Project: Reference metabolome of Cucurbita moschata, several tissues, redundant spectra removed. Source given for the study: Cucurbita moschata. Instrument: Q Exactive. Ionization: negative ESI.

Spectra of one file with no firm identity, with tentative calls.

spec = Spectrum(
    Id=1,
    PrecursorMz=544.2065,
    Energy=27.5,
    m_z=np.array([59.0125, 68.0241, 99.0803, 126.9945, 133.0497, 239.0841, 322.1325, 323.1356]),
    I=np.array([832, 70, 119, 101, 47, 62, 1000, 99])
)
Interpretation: Formula candidates: C23H35N3O10P-, score 0.29. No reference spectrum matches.

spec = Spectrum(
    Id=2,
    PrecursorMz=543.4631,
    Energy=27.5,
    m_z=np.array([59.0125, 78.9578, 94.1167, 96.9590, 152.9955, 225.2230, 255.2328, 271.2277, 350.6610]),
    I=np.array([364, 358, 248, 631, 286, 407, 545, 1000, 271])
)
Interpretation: Ion formula C32H63O6-; adduct and structure open.

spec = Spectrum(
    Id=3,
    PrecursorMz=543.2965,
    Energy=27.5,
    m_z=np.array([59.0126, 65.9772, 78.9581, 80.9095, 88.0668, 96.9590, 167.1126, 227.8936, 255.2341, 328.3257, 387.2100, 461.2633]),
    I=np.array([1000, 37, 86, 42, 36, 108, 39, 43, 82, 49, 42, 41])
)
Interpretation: Ion formula C31H43O8-; adduct and structure open.

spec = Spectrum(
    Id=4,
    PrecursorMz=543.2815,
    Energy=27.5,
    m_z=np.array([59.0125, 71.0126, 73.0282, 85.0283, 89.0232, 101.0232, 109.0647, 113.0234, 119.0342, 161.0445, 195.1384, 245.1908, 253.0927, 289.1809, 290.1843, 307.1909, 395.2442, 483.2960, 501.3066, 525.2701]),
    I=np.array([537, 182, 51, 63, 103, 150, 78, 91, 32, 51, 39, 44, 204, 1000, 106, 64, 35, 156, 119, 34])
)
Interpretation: Ion formula C27H43O11-; adduct and structure open.

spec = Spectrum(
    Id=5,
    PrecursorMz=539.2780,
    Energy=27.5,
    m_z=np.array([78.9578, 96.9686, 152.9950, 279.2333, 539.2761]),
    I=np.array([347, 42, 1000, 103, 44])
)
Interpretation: Tentative composition C28H44O8P-.

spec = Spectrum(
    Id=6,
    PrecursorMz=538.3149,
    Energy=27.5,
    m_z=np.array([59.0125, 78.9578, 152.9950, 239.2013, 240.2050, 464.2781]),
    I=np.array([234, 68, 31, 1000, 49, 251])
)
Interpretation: Ion formula C25H49NO9P-; adduct and structure open.

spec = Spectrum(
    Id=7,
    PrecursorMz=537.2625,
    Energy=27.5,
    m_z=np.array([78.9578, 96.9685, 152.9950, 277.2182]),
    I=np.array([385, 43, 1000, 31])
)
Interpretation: C28H42O8P-; most likely C28H43O8P as [M-H]-. No structure assigned.

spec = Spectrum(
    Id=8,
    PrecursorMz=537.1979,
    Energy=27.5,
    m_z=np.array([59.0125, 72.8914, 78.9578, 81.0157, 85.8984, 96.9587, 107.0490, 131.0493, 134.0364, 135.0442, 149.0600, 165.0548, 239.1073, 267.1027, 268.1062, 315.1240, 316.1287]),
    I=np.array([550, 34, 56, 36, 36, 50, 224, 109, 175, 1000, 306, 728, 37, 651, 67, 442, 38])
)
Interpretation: C26H33O12-; most likely C24H30O10 as [M+CH3COO]-. No structure assigned.

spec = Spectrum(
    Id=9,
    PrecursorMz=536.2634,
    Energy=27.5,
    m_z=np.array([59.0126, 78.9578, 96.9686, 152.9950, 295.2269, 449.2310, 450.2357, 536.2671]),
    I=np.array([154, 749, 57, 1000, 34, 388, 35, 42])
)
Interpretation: Ion formula C24H43NO10P-; adduct and structure open.

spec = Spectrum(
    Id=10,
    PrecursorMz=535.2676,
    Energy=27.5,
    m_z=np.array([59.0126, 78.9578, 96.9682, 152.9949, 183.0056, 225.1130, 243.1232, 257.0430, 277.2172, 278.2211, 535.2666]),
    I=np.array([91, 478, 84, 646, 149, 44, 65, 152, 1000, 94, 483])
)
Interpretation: C25H44O10P-; most likely C25H45O10P as [M-H]-. No structure assigned.

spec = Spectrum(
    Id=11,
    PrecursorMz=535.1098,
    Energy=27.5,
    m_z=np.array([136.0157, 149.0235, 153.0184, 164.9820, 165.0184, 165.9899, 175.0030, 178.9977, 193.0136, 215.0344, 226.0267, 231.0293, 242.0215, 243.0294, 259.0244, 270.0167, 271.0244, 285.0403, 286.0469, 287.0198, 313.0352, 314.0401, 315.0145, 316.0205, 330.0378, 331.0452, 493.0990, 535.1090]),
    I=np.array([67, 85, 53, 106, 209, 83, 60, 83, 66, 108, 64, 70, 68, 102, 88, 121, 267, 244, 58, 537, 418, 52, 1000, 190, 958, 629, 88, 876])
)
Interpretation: C24H23O14-; most likely C24H24O14 as [M-H]-. No structure assigned.

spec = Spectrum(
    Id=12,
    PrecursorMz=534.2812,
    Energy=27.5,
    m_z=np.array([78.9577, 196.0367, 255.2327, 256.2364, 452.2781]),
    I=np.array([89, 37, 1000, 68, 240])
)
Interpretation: Formula candidates: C27H40N3O8-, score 0.09. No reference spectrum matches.

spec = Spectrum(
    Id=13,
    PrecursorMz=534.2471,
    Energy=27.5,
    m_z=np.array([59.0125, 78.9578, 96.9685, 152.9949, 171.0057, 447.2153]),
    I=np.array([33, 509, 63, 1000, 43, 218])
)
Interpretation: Ion formula C24H41NO10P-; adduct and structure open.

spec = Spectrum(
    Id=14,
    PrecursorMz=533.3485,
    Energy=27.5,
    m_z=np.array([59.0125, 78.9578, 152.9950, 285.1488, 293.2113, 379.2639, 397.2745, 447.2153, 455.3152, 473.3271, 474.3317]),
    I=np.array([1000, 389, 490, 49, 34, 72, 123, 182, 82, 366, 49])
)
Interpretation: Ion formula C31H49O7-; adduct and structure open.

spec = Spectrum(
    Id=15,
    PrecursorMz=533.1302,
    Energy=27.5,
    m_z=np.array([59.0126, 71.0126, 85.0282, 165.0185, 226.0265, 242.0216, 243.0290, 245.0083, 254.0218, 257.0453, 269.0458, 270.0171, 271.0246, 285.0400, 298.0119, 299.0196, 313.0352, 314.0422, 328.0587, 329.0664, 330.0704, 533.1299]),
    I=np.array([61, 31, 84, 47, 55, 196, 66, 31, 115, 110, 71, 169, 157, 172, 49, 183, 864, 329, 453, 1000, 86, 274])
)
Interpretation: C25H25O13-; most likely C25H26O13 as [M-H]-. No structure assigned. Class: Flavonoids. (p = 1.00).
Fragment ions: 269.0458 = C15H9O5-; 313.0352 = C16H9O7-; 328.0587 = C17H12O7-•; 533.1299 = C25H25O13- (precursor)

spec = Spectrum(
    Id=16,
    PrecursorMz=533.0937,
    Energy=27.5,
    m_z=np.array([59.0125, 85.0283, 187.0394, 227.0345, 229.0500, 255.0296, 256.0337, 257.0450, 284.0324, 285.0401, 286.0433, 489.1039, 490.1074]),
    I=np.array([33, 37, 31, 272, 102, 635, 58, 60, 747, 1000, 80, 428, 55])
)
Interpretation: Ion formula C24H21O14-; adduct and structure open.

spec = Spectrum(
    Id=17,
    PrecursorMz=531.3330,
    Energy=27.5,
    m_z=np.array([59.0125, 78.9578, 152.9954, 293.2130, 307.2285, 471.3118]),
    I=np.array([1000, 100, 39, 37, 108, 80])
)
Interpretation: Tentative composition C31H47O7-.

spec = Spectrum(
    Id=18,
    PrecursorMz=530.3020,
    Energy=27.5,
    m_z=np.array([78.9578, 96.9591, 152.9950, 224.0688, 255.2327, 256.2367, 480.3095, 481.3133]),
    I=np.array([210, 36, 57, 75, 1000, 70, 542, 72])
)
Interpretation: Likely the lipid LPC 16:0 (C24H50NO7P, [M+Cl]-). (p = 0.85).
Fragment ions: 255.2327 = C16H31O2-; 480.3095 = C23H47NO7P- loss of CH3Cl

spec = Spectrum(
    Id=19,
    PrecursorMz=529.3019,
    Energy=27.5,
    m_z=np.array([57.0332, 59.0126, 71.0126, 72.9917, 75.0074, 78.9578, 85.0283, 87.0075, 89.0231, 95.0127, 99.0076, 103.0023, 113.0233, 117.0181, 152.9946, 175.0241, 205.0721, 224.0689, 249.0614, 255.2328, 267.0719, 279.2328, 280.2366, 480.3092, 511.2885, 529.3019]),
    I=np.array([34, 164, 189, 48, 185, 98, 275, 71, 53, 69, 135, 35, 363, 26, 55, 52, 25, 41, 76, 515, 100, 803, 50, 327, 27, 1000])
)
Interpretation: C27H45O10-; most likely C27H46O10 as [M-H]-. No structure assigned.
